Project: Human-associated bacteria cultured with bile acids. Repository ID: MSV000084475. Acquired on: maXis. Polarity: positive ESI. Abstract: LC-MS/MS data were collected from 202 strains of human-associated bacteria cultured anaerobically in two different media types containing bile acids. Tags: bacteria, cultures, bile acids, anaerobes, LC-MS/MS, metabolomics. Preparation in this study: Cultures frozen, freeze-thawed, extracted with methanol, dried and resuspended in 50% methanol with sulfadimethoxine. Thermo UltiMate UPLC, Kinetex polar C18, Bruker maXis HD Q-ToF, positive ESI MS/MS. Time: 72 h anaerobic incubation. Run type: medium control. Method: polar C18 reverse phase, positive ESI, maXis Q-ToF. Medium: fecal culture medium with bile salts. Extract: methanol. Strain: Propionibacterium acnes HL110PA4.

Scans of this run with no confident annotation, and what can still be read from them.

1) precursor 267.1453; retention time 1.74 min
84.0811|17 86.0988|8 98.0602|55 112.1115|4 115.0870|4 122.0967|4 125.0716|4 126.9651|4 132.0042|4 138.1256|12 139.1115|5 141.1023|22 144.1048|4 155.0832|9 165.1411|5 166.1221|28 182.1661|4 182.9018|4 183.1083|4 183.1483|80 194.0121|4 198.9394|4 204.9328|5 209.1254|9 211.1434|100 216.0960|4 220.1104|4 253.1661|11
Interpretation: Formula candidates: C12H19N4O3+ 0.52. If right, neutral C12H18N4O3, [M+H]+. If C12H19N4O3+: peaks explained: 211.1434 C11H19N2O2+, 183.1483 C10H19N2O+, 166.1221 C10H16NO+, 141.1023 C7H13N2O+, 139.1115 C9H15O+, 122.0967 C8H12N+, 115.0870 C5H11N2O+, 112.1115 C7H14N+, 98.0602 C5H8NO+, 84.0811 C5H10N+.

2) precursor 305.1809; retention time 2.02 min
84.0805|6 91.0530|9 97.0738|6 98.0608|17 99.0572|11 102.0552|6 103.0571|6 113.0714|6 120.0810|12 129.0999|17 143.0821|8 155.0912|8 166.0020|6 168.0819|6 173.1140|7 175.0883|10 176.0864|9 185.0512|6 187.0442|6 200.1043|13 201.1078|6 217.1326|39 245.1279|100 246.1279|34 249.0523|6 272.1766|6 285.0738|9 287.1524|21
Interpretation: Small ions: 120.0810 C8H10N+, 113.0714 C5H9N2O+, 102.0552 C4H8NO2+, 98.0608 C5H8NO+, 84.0805 C5H10N+.

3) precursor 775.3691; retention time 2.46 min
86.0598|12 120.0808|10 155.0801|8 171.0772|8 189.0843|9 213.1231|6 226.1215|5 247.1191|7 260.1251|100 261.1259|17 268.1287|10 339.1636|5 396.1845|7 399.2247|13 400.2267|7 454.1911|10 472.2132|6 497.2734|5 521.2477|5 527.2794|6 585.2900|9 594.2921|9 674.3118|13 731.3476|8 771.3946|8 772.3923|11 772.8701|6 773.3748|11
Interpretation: Small ions: 120.0808 C8H10N+, 86.0598 C4H8NO+.

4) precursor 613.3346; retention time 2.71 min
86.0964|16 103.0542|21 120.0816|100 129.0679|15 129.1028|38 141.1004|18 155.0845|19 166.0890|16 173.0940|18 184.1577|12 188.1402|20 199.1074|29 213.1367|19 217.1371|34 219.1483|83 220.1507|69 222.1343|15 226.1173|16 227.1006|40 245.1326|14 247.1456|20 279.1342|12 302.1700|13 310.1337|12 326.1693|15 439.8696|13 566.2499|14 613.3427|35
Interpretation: Small ions: 129.1028 C6H13N2O+, 120.0816 C8H10N+, 103.0542 C8H7+, 86.0964 C5H12N+.

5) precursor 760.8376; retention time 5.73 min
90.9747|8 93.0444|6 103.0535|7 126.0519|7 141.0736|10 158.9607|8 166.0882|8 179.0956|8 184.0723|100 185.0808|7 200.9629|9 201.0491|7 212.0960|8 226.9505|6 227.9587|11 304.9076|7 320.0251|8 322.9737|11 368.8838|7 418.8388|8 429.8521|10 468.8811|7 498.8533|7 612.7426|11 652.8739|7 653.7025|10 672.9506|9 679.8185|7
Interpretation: Small ions: 103.0535 C8H7+, 93.0444 C5H5N2+.

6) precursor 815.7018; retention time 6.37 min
90.9792|5 124.9988|6 146.9806|9 184.0725|100(C5H15NO4P+) 185.0756|5 200.9506|10 217.0033|4 226.9520|14 266.0381|4 268.2930|4 325.1650|3 336.9260|14 338.3600|4 362.9213|4 404.8549|4 404.9015|8 420.8993|5 446.8998|4 460.3046|3 465.0242|3 476.8802|3 478.2110|4 511.7165|5 545.7688|4 673.1678|4 753.5898|5 759.0585|4 812.6185|5
Interpretation: Ion C47H96N2O6P+, likely [M+H]+ of C47H95N2O6P; structure open. Class: Sphingolipids. Estimated probability 0.93.

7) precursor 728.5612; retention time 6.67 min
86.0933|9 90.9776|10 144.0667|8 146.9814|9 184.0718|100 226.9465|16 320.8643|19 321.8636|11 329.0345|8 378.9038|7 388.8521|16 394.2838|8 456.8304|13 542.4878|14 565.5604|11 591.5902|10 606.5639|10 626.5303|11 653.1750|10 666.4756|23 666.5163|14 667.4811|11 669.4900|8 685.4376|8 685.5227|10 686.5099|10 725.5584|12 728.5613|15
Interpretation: Best ion formula, uncertain: C41H79NO7P+.
